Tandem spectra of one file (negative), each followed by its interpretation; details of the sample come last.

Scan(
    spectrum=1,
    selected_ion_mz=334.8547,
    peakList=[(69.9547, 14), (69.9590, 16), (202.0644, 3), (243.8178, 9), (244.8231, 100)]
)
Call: Reads as inorganic or metal-containing ion. Estimated probability 0.65. Eluted at 24.5 min. Energy setting: 21.5.

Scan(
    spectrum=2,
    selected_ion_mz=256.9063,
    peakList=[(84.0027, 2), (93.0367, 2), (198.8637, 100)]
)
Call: Reads as inorganic or metal-containing ion. Estimated probability 0.65. Eluted at 24.5 min. Energy setting: 21.5.

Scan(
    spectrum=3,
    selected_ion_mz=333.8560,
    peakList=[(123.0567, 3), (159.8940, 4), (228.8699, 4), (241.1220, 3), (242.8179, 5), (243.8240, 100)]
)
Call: Reads as inorganic or metal-containing ion. A better scan would help confirm this. Estimated probability 0.78. Eluted at 24.5 min. Energy setting: 21.5.

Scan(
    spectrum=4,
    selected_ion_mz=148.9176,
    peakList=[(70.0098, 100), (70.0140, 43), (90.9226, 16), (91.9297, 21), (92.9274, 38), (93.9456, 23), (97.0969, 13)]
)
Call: Reads as inorganic or metal-containing ion. Estimated probability 0.80. Eluted at 24.5 min. Energy setting: 21.5.

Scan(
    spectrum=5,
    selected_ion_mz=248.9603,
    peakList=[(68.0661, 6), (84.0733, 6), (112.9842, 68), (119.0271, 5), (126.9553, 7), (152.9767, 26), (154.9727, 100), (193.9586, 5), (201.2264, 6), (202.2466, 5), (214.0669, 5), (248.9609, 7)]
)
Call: Reads as inorganic or metal-containing ion. Estimated probability 0.80. Eluted at 24.5 min. Energy setting: 21.5.

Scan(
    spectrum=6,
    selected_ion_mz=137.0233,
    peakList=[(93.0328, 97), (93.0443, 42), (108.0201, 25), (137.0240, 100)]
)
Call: Reads as inorganic or metal-containing ion. A better scan would help confirm this. Estimated probability 0.78. The spectrum may be mixed. Eluted at 24.5 min. Energy setting: 21.5.

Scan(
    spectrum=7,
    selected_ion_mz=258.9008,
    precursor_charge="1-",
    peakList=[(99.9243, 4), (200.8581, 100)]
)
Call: Reads as inorganic or metal-containing ion. A better scan would help confirm this. Estimated probability 0.78. Eluted at 24.5 min. Energy setting: 21.5.

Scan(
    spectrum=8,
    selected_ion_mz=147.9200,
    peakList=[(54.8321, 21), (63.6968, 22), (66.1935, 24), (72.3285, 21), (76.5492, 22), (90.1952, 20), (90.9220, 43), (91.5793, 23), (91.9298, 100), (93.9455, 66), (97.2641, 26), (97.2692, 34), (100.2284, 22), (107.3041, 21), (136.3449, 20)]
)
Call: Reads as inorganic or metal-containing ion. A better scan would help confirm this. Estimated probability 0.78. Eluted at 24.5 min. Energy setting: 21.5.

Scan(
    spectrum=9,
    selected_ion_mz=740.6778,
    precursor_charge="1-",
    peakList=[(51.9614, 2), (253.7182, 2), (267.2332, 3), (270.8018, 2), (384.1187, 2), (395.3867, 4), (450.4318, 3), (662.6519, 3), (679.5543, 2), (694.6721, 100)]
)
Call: Precursor loses CH2O2 to 694.6721. Ion formula probably C45H90NO6-. Likely class: Sphingolipids. A better scan would help confirm this. Estimated probability 0.80. Eluted at 24.5 min. Energy setting: 21.5.

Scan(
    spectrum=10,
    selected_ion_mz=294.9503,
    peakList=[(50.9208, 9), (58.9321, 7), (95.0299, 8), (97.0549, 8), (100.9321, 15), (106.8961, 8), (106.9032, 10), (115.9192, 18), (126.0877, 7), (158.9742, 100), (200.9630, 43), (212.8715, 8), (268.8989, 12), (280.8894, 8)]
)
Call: Reads as inorganic or metal-containing ion. Estimated probability 0.80. Eluted at 24.5 min. Energy setting: 21.5.

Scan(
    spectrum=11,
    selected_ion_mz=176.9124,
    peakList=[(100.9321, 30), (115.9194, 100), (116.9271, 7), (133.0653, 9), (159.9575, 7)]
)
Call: Reads as inorganic or metal-containing ion. Estimated probability 0.80. Eluted at 24.5 min. Energy setting: 21.5.

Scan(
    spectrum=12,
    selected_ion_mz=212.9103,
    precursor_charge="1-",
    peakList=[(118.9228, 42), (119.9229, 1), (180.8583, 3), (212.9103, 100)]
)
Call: Reads as inorganic or metal-containing ion. Estimated probability 0.80. Eluted at 24.5 min. Energy setting: 21.5.

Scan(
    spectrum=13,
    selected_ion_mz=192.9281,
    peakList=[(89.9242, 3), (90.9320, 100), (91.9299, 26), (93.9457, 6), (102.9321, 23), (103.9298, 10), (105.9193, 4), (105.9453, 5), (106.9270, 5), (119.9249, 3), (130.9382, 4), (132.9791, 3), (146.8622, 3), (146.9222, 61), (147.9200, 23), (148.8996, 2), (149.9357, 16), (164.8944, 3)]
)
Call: Reads as inorganic or metal-containing ion. Estimated probability 0.80. Eluted at 24.5 min. Energy setting: 21.5.

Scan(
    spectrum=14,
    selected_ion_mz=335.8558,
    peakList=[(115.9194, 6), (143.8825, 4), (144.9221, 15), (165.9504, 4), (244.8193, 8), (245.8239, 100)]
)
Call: Reads as inorganic or metal-containing ion. Estimated probability 0.80. Eluted at 24.5 min. Energy setting: 21.5.

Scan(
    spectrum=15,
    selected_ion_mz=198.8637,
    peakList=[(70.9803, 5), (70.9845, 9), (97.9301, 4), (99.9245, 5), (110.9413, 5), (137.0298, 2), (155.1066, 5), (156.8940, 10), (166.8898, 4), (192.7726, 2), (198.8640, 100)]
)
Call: Reads as inorganic or metal-containing ion. Estimated probability 0.80. Eluted at 24.5 min. Energy setting: 21.5.

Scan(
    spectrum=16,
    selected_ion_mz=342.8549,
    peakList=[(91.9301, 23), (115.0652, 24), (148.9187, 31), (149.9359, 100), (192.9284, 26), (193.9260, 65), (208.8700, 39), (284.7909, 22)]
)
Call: Reads as inorganic or metal-containing ion. Estimated probability 0.80. Eluted at 24.6 min. Energy setting: 21.5.

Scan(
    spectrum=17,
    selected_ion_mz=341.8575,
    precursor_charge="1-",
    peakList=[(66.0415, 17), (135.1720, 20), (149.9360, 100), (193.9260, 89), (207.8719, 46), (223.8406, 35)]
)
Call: Reads as inorganic or metal-containing ion. Estimated probability 0.80. Eluted at 24.6 min. Energy setting: 21.5.

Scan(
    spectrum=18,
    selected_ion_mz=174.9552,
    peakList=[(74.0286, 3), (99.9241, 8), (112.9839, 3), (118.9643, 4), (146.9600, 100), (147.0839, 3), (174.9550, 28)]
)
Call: Precursor loses CO to 146.9600. Ion formula probably C4ClN2O4-. Estimated probability 0.63. Eluted at 24.6 min. Energy setting: 21.5.
Candidates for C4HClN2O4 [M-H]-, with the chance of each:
- 1-chloro-1,3-diazinane-2,4,5,6-tetrone, O=C1NC(=O)N(Cl)C(=O)C1=O 0.13
- O=C1NC(=O)C(=O)N(Cl)C1=O (in silico) 0.09
- not listed 0.78

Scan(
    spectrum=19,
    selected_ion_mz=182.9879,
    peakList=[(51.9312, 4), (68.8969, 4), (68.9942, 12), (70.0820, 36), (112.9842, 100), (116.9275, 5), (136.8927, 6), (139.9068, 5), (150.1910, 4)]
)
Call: Reads as inorganic or metal-containing ion. Estimated probability 0.80. Eluted at 24.6 min. Energy setting: 21.5.

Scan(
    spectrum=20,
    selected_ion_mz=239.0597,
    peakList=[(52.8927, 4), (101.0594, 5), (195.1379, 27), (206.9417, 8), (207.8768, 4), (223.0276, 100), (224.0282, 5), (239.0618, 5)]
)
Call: Tentative formulas, best first: C8H15O6S-, score 0.10. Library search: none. Eluted at 24.6 min. Energy setting: 21.5.

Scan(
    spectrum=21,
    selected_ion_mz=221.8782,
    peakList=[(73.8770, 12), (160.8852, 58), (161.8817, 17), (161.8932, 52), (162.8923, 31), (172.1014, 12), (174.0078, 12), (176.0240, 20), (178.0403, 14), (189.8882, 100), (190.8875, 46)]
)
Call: Reads as inorganic or metal-containing ion. Estimated probability 0.80. Eluted at 24.6 min. Energy setting: 21.5.

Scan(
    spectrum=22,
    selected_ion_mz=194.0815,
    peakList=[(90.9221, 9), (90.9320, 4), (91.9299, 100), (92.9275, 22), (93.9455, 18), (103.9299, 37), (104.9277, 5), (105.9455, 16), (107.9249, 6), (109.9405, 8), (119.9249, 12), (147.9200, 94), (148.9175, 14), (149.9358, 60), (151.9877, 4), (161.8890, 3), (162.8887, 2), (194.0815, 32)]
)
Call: Reads as inorganic or metal-containing ion. Estimated probability 0.80. The spectrum may be mixed. Eluted at 24.6 min. Energy setting: 21.5.

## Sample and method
Organism: Solanum lycopersicum
MS platform: Thermo Q Exactive Plus Orbitrap
Study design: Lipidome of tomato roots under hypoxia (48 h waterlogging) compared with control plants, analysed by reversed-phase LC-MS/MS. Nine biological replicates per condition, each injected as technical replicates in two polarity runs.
Strain: Moneymaker
Extract: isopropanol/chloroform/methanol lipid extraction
Material: roots
Treatment: hypoxia (48 h waterlogging)
Method: C30 reversed phase, negative mode
Data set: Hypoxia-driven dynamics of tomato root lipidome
